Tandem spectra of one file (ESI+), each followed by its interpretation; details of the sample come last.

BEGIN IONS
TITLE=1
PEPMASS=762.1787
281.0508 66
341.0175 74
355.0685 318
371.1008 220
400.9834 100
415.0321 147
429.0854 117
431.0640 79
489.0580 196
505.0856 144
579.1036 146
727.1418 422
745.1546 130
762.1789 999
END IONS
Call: Mass differences fit NH3 to 745.1546, H2O + NH3 to 727.1418. tR 4.9 min.

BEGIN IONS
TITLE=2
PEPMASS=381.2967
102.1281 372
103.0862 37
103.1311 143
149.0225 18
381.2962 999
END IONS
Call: Fragments with one fitting formula: 103.0862 C4H11N2O+, 102.1281 C6H16N+. tR 5.0 min.

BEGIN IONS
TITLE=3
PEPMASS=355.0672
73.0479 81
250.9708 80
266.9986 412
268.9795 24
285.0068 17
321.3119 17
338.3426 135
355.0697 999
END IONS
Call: Likely siloxane background ion. Confidence 0.95. tR 5.3 min.

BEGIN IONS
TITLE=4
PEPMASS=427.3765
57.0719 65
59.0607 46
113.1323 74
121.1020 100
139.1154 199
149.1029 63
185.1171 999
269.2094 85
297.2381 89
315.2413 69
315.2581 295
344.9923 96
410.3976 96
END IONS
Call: Fragments with one fitting formula: 113.1323 C8H17+. Ranked ion formulas (unconfirmed): C26H51O4+ (31% of fragment height). tR 5.6 min.

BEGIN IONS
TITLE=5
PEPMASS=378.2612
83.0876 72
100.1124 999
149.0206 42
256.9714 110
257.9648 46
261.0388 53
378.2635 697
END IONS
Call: Fragments with one fitting formula: 100.1124 C6H14N+. Ranked ion formulas (unconfirmed): C22H36NO4+ (38% of fragment height). tR 5.7 min.

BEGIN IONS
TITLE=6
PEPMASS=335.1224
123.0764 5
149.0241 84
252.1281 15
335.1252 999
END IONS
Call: Best ion formula, uncertain: C19H20NaO4+. Another ion of the same compound would help confirm this. tR 5.8 min.

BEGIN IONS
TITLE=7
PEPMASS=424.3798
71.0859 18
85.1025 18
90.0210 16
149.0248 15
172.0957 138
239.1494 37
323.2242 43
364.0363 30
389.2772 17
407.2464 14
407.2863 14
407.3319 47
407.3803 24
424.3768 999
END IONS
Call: Fragments with one fitting formula: 71.0859 C5H11+. tR 5.9 min.

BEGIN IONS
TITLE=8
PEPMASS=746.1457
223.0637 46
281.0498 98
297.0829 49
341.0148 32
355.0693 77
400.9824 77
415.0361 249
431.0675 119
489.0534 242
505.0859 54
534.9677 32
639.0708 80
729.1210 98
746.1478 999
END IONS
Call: Mass differences fit NH3 to 729.1210. tR 5.9 min.

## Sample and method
Study design: Aedes albopictus were reared under short-day (diapause-inducing) or long-day (diapause-averting) photoperiod. Eggs were snap-frozen 11 days after oviposition. The study compares metabolomic and lipidomic profiles of diapausing and non-diapausing eggs.
Run type: standard
Material: lipid standards
Method: QTOF positive mode
Data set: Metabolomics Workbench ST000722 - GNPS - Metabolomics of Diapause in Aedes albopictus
